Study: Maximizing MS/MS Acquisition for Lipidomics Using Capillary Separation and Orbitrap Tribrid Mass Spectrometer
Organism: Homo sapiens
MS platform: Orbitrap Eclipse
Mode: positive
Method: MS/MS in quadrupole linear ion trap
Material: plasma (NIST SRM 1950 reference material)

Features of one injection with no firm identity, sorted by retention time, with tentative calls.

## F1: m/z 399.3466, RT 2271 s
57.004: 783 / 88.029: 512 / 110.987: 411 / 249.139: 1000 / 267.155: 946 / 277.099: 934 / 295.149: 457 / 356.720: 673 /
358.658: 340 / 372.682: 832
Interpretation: Tentative composition C24H47O4+. Some main peaks are unassigned, so the spectrum may be mixed.

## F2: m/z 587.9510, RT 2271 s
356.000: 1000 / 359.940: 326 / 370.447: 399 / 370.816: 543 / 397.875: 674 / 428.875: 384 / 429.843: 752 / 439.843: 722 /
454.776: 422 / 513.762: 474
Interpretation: Likely inorganic or metal-containing ion. Confidence 0.65.

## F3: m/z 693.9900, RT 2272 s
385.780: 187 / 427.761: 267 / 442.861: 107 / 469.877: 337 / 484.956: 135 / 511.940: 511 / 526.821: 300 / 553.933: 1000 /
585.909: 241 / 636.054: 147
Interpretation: Likely inorganic or metal-containing ion. Confidence 0.65.

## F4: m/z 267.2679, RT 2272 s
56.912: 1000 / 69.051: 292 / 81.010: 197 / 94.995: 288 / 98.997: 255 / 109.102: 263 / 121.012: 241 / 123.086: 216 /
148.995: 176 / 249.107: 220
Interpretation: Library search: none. Formula: undetermined.

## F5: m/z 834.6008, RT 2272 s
86.046: 67 / 184.087: 1000 <C13H12O+•> / 651.645: 146 / 775.580: 75
Interpretation: Tentative composition C48H85NO8P+. This scan alone may not settle the call. Confidence 0.72.

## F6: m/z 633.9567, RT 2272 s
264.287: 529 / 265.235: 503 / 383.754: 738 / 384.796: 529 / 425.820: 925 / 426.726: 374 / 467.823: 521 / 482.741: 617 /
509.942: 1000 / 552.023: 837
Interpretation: Likely inorganic or metal-containing ion. Confidence 0.65.

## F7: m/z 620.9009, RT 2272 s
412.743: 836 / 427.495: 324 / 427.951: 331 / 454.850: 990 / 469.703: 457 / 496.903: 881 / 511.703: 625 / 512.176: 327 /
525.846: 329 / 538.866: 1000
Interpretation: Likely inorganic or metal-containing ion. Confidence 0.65.

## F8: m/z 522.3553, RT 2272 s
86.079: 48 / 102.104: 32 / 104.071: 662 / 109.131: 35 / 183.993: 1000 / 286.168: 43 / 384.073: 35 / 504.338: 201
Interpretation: Tentative composition C26H53NO7P+.

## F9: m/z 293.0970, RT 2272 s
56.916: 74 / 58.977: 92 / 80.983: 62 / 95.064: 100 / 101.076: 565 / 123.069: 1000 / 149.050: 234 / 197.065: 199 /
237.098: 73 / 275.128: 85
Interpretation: Composition C19H14FO2+; not identified further. This scan alone may not settle the call. Some main peaks are unassigned, so the spectrum may be mixed.

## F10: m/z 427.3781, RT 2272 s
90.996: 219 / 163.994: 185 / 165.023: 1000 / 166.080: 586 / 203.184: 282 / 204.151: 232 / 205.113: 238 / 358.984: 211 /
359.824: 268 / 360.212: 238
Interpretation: Composition C26H51O4+; not identified further. This scan alone may not settle the call. Some main peaks are unassigned, so the spectrum may be mixed.

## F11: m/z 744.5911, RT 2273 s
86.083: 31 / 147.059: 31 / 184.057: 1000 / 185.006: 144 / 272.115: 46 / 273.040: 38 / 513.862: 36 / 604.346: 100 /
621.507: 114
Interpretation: Tentative composition C42H83NO7P+. This ion alone may not settle the call.

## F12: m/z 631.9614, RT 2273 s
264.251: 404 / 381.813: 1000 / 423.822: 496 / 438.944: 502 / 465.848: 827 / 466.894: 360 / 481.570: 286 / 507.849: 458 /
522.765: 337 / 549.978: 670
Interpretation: Likely inorganic or metal-containing ion. Confidence 0.65.

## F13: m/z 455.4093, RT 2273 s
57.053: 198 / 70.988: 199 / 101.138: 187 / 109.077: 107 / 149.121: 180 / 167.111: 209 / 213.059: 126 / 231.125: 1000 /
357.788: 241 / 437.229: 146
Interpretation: Tentative composition C28H55O4+. This ion alone may not settle the call. Some main peaks are unassigned, so the spectrum may be mixed.

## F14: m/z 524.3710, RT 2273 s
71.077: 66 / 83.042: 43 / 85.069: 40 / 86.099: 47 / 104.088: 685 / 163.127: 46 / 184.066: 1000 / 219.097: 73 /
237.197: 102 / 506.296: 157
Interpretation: Tentative composition C26H55NO7P+.

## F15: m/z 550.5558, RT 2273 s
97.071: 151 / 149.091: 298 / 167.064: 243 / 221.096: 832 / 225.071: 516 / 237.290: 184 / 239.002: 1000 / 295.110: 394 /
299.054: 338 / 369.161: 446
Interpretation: Tentative composition C36H72NO2+. Some main peaks are unassigned, so the spectrum may be mixed.

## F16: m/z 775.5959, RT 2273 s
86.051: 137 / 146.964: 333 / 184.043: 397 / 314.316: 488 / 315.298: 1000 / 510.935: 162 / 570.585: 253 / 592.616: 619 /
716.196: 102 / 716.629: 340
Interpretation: Tentative composition C42H84N2O8P+.

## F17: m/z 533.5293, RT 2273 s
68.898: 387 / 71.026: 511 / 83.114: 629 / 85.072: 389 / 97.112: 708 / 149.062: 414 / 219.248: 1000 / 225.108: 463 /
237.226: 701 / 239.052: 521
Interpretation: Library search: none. Formula: undetermined.

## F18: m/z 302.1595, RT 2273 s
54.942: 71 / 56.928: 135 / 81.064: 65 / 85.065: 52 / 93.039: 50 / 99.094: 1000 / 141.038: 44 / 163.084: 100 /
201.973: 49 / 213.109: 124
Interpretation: Composition C14H24NO6+; not identified further. This scan alone may not settle the call. Some main peaks are unassigned, so the spectrum may be mixed.

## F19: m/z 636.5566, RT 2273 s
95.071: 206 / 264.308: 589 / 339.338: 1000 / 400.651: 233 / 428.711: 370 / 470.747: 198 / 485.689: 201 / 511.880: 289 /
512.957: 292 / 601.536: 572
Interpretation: Likely inorganic or metal-containing ion. Confidence 0.65.

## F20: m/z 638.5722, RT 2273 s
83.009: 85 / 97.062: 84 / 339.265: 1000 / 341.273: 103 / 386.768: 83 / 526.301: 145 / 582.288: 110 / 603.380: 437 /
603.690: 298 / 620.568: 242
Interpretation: Tentative composition C39H76NO5+.

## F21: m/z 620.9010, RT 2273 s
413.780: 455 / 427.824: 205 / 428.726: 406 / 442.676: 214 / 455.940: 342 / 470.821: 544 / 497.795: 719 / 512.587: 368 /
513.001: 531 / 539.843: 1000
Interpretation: Likely inorganic or metal-containing ion. Confidence 0.65.

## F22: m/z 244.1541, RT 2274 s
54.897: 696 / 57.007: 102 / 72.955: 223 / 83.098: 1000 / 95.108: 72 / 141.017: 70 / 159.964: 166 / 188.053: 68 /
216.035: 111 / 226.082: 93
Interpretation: Tentative composition C12H22NO4+. This scan alone may not settle the call. Some main peaks are unassigned, so the spectrum may be mixed.

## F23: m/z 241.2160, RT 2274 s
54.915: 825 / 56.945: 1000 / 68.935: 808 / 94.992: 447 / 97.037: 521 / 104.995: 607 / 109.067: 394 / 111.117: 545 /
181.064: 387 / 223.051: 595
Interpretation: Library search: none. Formula: undetermined.

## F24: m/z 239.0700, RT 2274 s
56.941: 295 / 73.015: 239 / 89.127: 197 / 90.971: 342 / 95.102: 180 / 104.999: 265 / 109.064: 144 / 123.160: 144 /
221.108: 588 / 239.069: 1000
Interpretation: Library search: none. Formula: undetermined.

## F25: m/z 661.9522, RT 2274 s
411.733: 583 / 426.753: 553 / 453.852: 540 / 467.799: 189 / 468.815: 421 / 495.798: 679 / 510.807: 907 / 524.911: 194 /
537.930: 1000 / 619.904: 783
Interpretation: Likely inorganic or metal-containing ion. Confidence 0.65.

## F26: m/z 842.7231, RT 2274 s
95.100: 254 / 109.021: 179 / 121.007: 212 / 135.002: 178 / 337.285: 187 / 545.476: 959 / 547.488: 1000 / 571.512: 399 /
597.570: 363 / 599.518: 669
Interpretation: Tentative composition C53H96NO6+.

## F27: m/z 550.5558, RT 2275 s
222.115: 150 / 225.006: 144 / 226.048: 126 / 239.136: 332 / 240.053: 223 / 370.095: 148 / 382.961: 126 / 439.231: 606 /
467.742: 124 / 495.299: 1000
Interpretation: Likely siloxane background ion. This scan alone may not settle the call. Confidence 0.93.

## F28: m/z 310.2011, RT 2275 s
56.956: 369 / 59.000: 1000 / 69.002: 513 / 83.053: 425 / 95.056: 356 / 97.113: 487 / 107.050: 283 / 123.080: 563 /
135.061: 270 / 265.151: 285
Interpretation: Tentative composition C17H28NO4+. Some main peaks are unassigned, so the spectrum may be mixed.

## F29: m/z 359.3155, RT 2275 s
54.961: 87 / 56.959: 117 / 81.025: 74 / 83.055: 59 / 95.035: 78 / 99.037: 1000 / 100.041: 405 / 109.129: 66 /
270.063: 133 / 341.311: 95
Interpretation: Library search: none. Formula: undetermined.

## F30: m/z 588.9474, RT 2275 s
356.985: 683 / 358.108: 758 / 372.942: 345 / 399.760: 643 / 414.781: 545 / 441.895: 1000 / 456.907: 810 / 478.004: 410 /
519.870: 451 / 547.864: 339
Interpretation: Likely inorganic or metal-containing ion. Confidence 0.65.
